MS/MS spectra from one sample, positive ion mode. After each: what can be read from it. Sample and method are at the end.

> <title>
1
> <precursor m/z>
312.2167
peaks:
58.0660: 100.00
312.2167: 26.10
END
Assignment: Tentative composition C17H30NO4+. Confidence 0.68. CE 27.5.
Peaks: 58.0660: C3H8N+ | 312.2167: C17H30NO4+ precursor

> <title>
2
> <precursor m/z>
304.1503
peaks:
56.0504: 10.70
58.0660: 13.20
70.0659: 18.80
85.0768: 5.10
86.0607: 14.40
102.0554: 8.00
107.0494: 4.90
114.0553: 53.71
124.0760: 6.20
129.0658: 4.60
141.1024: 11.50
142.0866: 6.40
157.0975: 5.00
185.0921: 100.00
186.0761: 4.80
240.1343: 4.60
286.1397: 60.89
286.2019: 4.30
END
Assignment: Likely Nicotianamine, NC(CCNC(CCN1CCC1C(=O)O)C(=O)O)C(=O)O (C12H21N3O6, [M+H]+). Confidence 0.74. CE 27.5.
Peaks: 56.0504: C3H6N+ | 58.0660: C3H8N+ | 70.0659: C4H8N+ | 85.0768: C4H9N2+ | 86.0607: C4H8NO+ | 102.0554: C4H8NO2+ | 107.0494: C7H7O+ | 114.0553: C5H8NO2+ | 124.0760: C7H10NO+ | 129.0658: C5H9N2O2+ | 141.1024: C7H13N2O+ | 142.0866: C7H12NO2+ | 157.0975: C7H13N2O2+ | 185.0921: C8H13N2O3+ | 186.0761: C8H12NO4+ | 240.1343: C11H18N3O3+ (CH2O2 + H2O lost) | 286.1397: C12H20N3O5+ (H2O lost)
Candidates for C12H21N3O6 [M+H]+, with the chance of each: Nicotianamine, NC(CCNC(CCN1CCC1C(=O)O)C(=O)O)C(=O)O: 0.74 | none of these: 0.26

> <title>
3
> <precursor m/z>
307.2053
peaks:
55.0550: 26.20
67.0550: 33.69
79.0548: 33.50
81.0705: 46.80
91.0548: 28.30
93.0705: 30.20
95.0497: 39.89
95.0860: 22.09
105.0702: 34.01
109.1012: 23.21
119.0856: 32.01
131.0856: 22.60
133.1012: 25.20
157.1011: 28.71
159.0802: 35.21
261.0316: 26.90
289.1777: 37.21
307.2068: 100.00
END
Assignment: Tentative composition C22H27O+. Confidence 0.78. CE 27.5.
Peaks: 55.0550: C4H7+ | 67.0550: C5H7+ | 79.0548: C6H7+ | 81.0705: C6H9+ | 91.0548: C7H7+ | 93.0705: C7H9+ | 95.0497: C6H7O+ | 95.0860: C7H11+ | 105.0702: C8H9+ | 109.1012: C8H13+ | 119.0856: C9H11+ | 131.0856: C10H11+ | 133.1012: C10H13+ | 157.1011: C12H13+ | 159.0802: C11H11O+ | 307.2068: C22H27O+ precursor

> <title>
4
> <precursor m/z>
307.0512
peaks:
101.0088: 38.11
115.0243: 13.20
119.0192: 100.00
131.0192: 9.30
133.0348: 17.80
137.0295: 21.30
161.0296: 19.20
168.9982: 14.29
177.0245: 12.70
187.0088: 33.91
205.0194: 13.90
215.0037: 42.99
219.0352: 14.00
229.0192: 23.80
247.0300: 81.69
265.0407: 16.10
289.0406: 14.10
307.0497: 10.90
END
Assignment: Precursor loses H2O to 289.0406, C2H2O to 265.0407, C2H4O2 to 247.0300. CE 27.5.

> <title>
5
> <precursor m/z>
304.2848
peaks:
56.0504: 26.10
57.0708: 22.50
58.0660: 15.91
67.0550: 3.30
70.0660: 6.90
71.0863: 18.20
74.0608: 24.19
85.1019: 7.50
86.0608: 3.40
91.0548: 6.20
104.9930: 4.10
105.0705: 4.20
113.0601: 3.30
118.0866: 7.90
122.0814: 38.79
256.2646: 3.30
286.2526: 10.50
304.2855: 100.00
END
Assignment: Ion C17H38NO3+, likely [M+H]+ of C17H37NO3; structure open. Confidence 0.80. CE 27.5.
Peaks: 56.0504: C3H6N+ | 57.0708: C4H9+ | 58.0660: C3H8N+ | 67.0550: C5H7+ | 70.0660: C4H8N+ | 71.0863: C5H11+ | 74.0608: C3H8NO+ | 85.1019: C6H13+ | 86.0608: C4H8NO+ | 91.0548: C7H7+ | 105.0705: C8H9+ | 113.0601: C6H9O2+ | 118.0866: C5H12NO2+ | 122.0814: C4H12NO3+ | 256.2646: C16H34NO+ (CH4O2 lost) | 304.2855: C17H38NO3+ precursor
Candidates for C17H37NO3 [M+H]+, with the chance of each: N,N-bis(2-hydroxyethyl)tridecan-1-amine oxide, CCCCCCCCCCCCC[N+]([O-])(CCO)CCO: 0.49 | none of these: 0.51

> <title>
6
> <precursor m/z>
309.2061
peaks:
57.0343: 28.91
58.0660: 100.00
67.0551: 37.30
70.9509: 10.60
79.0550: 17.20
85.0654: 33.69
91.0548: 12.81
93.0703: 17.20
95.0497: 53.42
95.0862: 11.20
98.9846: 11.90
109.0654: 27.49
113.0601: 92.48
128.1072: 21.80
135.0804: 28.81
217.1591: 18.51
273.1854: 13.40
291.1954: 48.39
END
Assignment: Ion formula C18H29O4+; adduct and structure open. Confidence 0.97. CE 27.5.
Peaks: 57.0343: C3H5O+ | 67.0551: C5H7+ | 79.0550: C6H7+ | 85.0654: C5H9O+ | 91.0548: C7H7+ | 93.0703: C7H9+ | 95.0497: C6H7O+ | 95.0862: C7H11+ | 109.0654: C7H9O+ | 113.0601: C6H9O2+ | 135.0804: C9H11O+ | 217.1591: C15H21O+ (C3H8O3 lost) | 273.1854: C18H25O2+ (2 H2O lost) | 291.1954: C18H27O3+ (H2O lost)
Candidates for C18H28O4 [M+H]+, with the chance of each: 9-L1-PhytoP (LMFA02030005), CCC1=C(C=CC(O)CCCCCCCC(=O)O)CCC1=O: 0.11 | none of these: 0.89

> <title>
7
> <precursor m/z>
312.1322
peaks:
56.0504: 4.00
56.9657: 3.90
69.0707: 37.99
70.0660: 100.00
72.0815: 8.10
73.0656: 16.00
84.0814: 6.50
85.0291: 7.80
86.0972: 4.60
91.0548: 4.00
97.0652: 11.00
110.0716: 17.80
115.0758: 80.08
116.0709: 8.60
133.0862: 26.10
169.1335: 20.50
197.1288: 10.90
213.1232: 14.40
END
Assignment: By mass alone: 169.1335 C9H17N2O+, 133.0862 C6H13O3+, 116.0709 C5H10NO2+, 115.0758 C6H11O2+, 110.0716 C5H8N3+, 97.0652 C6H9O+, 85.0291 C4H5O2+, 84.0814 C5H10N+. CE 27.5.

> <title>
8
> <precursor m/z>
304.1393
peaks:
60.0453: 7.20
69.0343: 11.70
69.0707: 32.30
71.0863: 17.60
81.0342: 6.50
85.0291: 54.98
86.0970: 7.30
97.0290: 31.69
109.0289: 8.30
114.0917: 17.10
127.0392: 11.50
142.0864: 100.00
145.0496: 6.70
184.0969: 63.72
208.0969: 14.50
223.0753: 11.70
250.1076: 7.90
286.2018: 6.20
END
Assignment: Ion C13H22NO7+, likely [M+H]+ of C13H21NO7; structure open. Confidence 0.81. CE 27.5.
Peaks: 60.0453: C2H6NO+ | 69.0343: C4H5O+ | 69.0707: C5H9+ | 71.0863: C5H11+ | 81.0342: C5H5O+ | 85.0291: C4H5O2+ | 86.0970: C5H12N+ | 97.0290: C5H5O2+ | 109.0289: C6H5O2+ | 114.0917: C6H12NO+ | 127.0392: C6H7O3+ | 142.0864: C7H12NO2+ | 145.0496: C6H9O4+ | 184.0969: C9H14NO3+ | 208.0969: C11H14NO3+ (C2H8O4 lost) | 250.1076: C13H16NO4+ (3 H2O lost)

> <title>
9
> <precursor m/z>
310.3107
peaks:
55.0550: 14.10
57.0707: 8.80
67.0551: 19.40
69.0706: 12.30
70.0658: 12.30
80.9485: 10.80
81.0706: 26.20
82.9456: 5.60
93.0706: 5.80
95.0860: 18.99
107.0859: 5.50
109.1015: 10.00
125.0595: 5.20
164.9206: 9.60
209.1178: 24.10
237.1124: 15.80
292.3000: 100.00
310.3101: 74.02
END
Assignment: Ion C20H40NO+, likely [M+H]+ of C20H39NO; structure open. Confidence 0.84. CE 27.5.
Peaks: 55.0550: C4H7+ | 57.0707: C4H9+ | 67.0551: C5H7+ | 69.0706: C5H9+ | 70.0658: C4H8N+ | 81.0706: C6H9+ | 93.0706: C7H9+ | 95.0860: C7H11+ | 107.0859: C8H11+ | 109.1015: C8H13+ | 292.3000: C20H38N+ (H2O lost) | 310.3101: C20H40NO+ precursor
Candidates for C20H39NO [M+H]+, with the chance of each: 1-aminoicosa-11,14-dien-2-ol, CCCCCC=CCC=CCCCCCCCCC(O)CN: 0.08 | none of these: 0.92

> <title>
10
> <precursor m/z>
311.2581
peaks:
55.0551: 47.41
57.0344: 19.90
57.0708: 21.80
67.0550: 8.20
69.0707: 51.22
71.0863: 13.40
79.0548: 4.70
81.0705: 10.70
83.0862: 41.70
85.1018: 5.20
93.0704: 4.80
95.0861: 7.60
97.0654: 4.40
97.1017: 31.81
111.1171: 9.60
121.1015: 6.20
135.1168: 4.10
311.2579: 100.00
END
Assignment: Tentatively the lipid MG 16:1 (C19H36O4, [M+H-H2O]+). Confidence 0.52. CE 27.5.
Peaks: 55.0551: C4H7+ | 57.0344: C3H5O+ | 57.0708: C4H9+ | 67.0550: C5H7+ | 69.0707: C5H9+ | 71.0863: C5H11+ | 79.0548: C6H7+ | 81.0705: C6H9+ | 83.0862: C6H11+ | 85.1018: C6H13+ | 93.0704: C7H9+ | 95.0861: C7H11+ | 97.0654: C6H9O+ | 97.1017: C7H13+ | 111.1171: C8H15+ | 121.1015: C9H13+ | 135.1168: C10H15+ | 311.2579: C19H35O3+ precursor

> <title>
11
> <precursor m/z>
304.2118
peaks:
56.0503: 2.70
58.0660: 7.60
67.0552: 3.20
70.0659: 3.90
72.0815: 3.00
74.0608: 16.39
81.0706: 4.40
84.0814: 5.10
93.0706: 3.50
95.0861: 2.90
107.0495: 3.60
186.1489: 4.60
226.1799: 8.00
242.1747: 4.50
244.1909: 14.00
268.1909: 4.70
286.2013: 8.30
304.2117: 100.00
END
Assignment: Ion C15H30NO5+, likely [M+H]+ of C15H29NO5; structure open. Confidence 0.85. CE 27.5.
Peaks: 56.0503: C3H6N+ | 58.0660: C3H8N+ | 67.0552: C5H7+ | 70.0659: C4H8N+ | 72.0815: C4H10N+ | 74.0608: C3H8NO+ | 81.0706: C6H9+ | 84.0814: C5H10N+ | 93.0706: C7H9+ | 95.0861: C7H11+ | 107.0495: C7H7O+ | 186.1489: C10H20NO2+ | 226.1799: C13H24NO2+ (C2H6O3 lost) | 242.1747: C13H24NO3+ (C2H6O2 lost) | 244.1909: C13H26NO3+ (C2H4O2 lost) | 268.1909: C15H26NO3+ (2 H2O lost) | 286.2013: C15H28NO4+ (H2O lost) | 304.2117: C15H30NO5+ precursor

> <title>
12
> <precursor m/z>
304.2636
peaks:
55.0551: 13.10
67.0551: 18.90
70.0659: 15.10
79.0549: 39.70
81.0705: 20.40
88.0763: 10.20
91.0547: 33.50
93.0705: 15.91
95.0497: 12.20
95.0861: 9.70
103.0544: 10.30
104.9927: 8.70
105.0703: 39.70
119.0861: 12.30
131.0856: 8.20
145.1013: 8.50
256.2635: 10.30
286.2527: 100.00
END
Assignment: Precursor loses H2O to 286.2527. By mass alone: 145.1013 C11H13+, 131.0856 C10H11+, 119.0861 C9H11+, 105.0703 C8H9+, 103.0544 C8H7+, 95.0861 C7H11+, 95.0497 C6H7O+, 93.0705 C7H9+, 91.0547 C7H7+, 88.0763 C4H10NO+, 81.0705 C6H9+. CE 27.5.

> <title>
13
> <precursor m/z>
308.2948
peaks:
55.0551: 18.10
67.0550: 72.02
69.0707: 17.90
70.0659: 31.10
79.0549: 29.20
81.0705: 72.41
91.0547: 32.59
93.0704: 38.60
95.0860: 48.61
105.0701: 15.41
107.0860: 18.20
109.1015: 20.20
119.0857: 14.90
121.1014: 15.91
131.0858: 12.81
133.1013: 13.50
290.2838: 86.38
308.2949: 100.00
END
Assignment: Tentatively the lipid SPB 20:3;O (C20H37NO, [M+H]+). Confidence 0.51. CE 27.5.
Peaks: 55.0551: C4H7+ | 67.0550: C5H7+ | 69.0707: C5H9+ | 70.0659: C4H8N+ | 79.0549: C6H7+ | 81.0705: C6H9+ | 91.0547: C7H7+ | 93.0704: C7H9+ | 95.0860: C7H11+ | 105.0701: C8H9+ | 107.0860: C8H11+ | 109.1015: C8H13+ | 119.0857: C9H11+ | 121.1014: C9H13+ | 131.0858: C10H11+ | 133.1013: C10H13+ | 290.2838: C20H36N+ (H2O lost) | 308.2949: C20H38NO+ precursor

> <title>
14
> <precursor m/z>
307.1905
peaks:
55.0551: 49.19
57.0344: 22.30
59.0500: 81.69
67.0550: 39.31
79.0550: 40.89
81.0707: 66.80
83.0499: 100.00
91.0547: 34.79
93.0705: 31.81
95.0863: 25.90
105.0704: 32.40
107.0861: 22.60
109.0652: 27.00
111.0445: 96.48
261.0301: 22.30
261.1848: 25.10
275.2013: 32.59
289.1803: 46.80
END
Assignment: Tentatively the lipid FA 18:5;O2 (C18H26O4, [M+H]+). Confidence 0.51. CE 27.5.
Peaks: 55.0551: C4H7+ | 57.0344: C3H5O+ | 59.0500: C3H7O+ | 67.0550: C5H7+ | 79.0550: C6H7+ | 81.0707: C6H9+ | 83.0499: C5H7O+ | 91.0547: C7H7+ | 93.0705: C7H9+ | 95.0863: C7H11+ | 105.0704: C8H9+ | 107.0861: C8H11+ | 109.0652: C7H9O+ | 111.0445: C6H7O2+ | 261.1848: C17H25O2+ (CH2O2 lost) | 289.1803: C18H25O3+ (H2O lost)

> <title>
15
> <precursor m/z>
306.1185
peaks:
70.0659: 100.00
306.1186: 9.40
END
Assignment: Tentative composition C12H20NO8+. Confidence 0.89. CE 27.5.
Peaks: 70.0659: C4H8N+ | 306.1186: C12H20NO8+ precursor

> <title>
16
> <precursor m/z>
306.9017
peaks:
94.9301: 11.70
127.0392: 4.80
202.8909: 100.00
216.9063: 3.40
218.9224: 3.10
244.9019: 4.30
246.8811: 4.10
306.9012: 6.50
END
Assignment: Reads as inorganic or metal-containing ion. Confidence 0.80. CE 27.5.

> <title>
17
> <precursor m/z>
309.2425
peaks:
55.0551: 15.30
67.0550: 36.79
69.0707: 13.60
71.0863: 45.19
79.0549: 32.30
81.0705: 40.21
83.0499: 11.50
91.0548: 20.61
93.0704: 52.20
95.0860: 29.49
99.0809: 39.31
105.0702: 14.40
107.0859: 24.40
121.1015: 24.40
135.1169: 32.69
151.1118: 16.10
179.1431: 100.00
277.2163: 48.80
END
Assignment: Tentatively the lipid FA 18:3;O methyl ester (C19H32O3, [M+H]+). Confidence 0.65. CE 27.5.
Peaks: 55.0551: C4H7+ | 67.0550: C5H7+ | 69.0707: C5H9+ | 71.0863: C5H11+ | 79.0549: C6H7+ | 81.0705: C6H9+ | 83.0499: C5H7O+ | 91.0548: C7H7+ | 93.0704: C7H9+ | 95.0860: C7H11+ | 99.0809: C6H11O+ | 105.0702: C8H9+ | 107.0859: C8H11+ | 121.1015: C9H13+ | 135.1169: C10H15+ | 151.1118: C10H15O+ | 179.1431: C12H19O+ | 277.2163: C18H29O2+ (CH4O lost)

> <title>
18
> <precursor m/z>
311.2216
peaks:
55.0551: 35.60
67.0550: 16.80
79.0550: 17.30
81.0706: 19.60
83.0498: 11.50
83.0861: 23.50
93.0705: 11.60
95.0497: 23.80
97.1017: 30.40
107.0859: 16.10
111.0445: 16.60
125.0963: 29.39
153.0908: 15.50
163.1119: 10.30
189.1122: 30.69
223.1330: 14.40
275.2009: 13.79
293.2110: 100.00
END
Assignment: Ion C18H31O4+, likely [M+H]+ of C18H30O4; structure open. Confidence 0.73. CE 27.5.
Peaks: 55.0551: C4H7+ | 67.0550: C5H7+ | 79.0550: C6H7+ | 81.0706: C6H9+ | 83.0498: C5H7O+ | 83.0861: C6H11+ | 93.0705: C7H9+ | 95.0497: C6H7O+ | 97.1017: C7H13+ | 107.0859: C8H11+ | 111.0445: C6H7O2+ | 125.0963: C8H13O+ | 153.0908: C9H13O2+ | 163.1119: C11H15O+ | 189.1122: C9H17O4+ | 223.1330: C13H19O3+ (C5H12O lost) | 275.2009: C18H27O2+ (2 H2O lost) | 293.2110: C18H29O3+ (H2O lost)

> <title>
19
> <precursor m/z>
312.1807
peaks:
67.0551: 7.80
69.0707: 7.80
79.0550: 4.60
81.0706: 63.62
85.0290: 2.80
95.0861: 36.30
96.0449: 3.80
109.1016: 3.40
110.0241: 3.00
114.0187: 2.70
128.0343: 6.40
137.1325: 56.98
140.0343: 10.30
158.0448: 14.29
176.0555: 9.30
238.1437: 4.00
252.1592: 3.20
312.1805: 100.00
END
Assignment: Ion C16H26NO5+, likely [M+H]+ of C16H25NO5; structure open. Confidence 0.72. CE 27.5.
Peaks: 67.0551: C5H7+ | 69.0707: C5H9+ | 79.0550: C6H7+ | 81.0706: C6H9+ | 85.0290: C4H5O2+ | 95.0861: C7H11+ | 96.0449: C5H6NO+ | 109.1016: C8H13+ | 110.0241: C5H4NO2+ | 114.0187: C4H4NO3+ | 128.0343: C5H6NO3+ | 137.1325: C10H17+ | 140.0343: C6H6NO3+ | 158.0448: C6H8NO4+ | 176.0555: C6H10NO5+ | 238.1437: C13H20NO3+ (C3H6O2 lost) | 252.1592: C14H22NO3+ (C2H4O2 lost) | 312.1805: C16H26NO5+ precursor

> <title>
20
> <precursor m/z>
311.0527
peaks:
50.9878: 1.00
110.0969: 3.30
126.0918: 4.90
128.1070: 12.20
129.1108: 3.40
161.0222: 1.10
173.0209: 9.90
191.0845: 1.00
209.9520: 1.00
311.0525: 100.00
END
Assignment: By mass alone: 128.1070 C7H14NO+, 110.0969 C7H12N+. CE 27.5.

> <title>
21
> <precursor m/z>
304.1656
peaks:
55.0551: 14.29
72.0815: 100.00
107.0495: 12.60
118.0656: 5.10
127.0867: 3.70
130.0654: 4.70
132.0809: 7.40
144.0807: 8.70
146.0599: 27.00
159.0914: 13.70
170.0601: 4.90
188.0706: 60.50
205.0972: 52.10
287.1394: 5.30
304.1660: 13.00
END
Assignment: [M+H]+ of C16H21N3O3; probably Val-trp, CC(C)C(N)C(=O)NC(Cc1c[nH]c2ccccc12)C(=O)O or a near isomer. Confidence 0.86. CE 27.5.
Peaks: 55.0551: C4H7+ | 72.0815: C4H10N+ | 107.0495: C7H7O+ | 118.0656: C8H8N+ | 130.0654: C9H8N+ | 132.0809: C9H10N+ | 144.0807: C10H10N+ | 146.0599: C9H8NO+ | 159.0914: C10H11N2+ | 170.0601: C11H8NO+ | 188.0706: C11H10NO2+ | 205.0972: C11H13N2O2+ (C5H9NO lost) | 287.1394: C16H19N2O3+ (NH3 lost) | 304.1660: C16H22N3O3+ precursor
Candidates for C16H21N3O3 [M+H]+, with the chance of each: Val-trp, CC(C)C(N)C(=O)NC(Cc1c[nH]c2ccccc12)C(=O)O: 0.86 | none of these: 0.14

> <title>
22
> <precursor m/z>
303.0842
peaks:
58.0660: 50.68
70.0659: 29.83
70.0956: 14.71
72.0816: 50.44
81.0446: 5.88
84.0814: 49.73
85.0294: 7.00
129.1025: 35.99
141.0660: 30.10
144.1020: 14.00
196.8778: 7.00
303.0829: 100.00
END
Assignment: By mass alone: 144.1020 C7H14NO2+, 141.0660 C6H9N2O2+, 129.1025 C6H13N2O+, 84.0814 C5H10N+, 81.0446 C4H5N2+. CE 27.5.

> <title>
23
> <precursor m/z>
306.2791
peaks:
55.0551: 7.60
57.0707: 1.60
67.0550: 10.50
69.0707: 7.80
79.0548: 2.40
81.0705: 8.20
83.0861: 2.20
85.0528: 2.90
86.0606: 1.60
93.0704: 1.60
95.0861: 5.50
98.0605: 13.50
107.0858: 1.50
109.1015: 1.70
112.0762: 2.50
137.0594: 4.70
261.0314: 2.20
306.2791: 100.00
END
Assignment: Ion C20H36NO+, likely [M+H]+ of C20H35NO; structure open. Confidence 0.72. CE 27.5.
Peaks: 55.0551: C4H7+ | 57.0707: C4H9+ | 67.0550: C5H7+ | 69.0707: C5H9+ | 79.0548: C6H7+ | 81.0705: C6H9+ | 83.0861: C6H11+ | 86.0606: C4H8NO+ | 93.0704: C7H9+ | 95.0861: C7H11+ | 98.0605: C5H8NO+ | 107.0858: C8H11+ | 109.1015: C8H13+ | 112.0762: C6H10NO+ | 306.2791: C20H36NO+ precursor
Candidates for C20H35NO [M+H]+, with the chance of each: 2-[(8Z,11Z)-heptadeca-8,11-dienyl]-4,5-dihydro-1,3-oxazole, CCCCCC=CCC=CCCCCCCCC1=NCCO1: 0.49 | none of these: 0.51

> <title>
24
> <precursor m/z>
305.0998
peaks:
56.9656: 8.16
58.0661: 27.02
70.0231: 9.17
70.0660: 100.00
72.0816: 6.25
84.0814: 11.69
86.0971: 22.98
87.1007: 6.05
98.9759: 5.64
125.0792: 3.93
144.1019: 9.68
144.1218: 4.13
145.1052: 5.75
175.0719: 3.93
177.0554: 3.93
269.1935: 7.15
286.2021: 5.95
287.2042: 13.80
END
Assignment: By mass alone: 144.1019 C7H14NO2+, 86.0971 C5H12N+, 84.0814 C5H10N+. CE 27.5.

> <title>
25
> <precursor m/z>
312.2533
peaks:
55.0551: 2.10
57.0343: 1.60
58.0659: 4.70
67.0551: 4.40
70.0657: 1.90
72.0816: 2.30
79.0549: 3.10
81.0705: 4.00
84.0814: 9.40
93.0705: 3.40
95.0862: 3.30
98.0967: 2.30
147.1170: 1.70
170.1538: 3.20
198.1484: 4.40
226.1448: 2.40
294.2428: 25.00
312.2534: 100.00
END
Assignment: Ion C18H34NO3+, likely [M+H]+ of C18H33NO3; structure open. Confidence 0.88. CE 27.5.
Peaks: 55.0551: C4H7+ | 57.0343: C3H5O+ | 58.0659: C3H8N+ | 67.0551: C5H7+ | 70.0657: C4H8N+ | 72.0816: C4H10N+ | 79.0549: C6H7+ | 81.0705: C6H9+ | 84.0814: C5H10N+ | 93.0705: C7H9+ | 95.0862: C7H11+ | 98.0967: C6H12N+ | 147.1170: C11H15+ | 170.1538: C10H20NO+ | 198.1484: C11H20NO2+ | 226.1448: C12H20NO3+ (C6H14 lost) | 294.2428: C18H32NO2+ (H2O lost) | 312.2534: C18H34NO3+ precursor

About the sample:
Source given for the study: Pinellia ternata
Instrument: Q Exactive
Study: Reference metabolome of Pinellia ternata, several tissues, redundant spectra removed
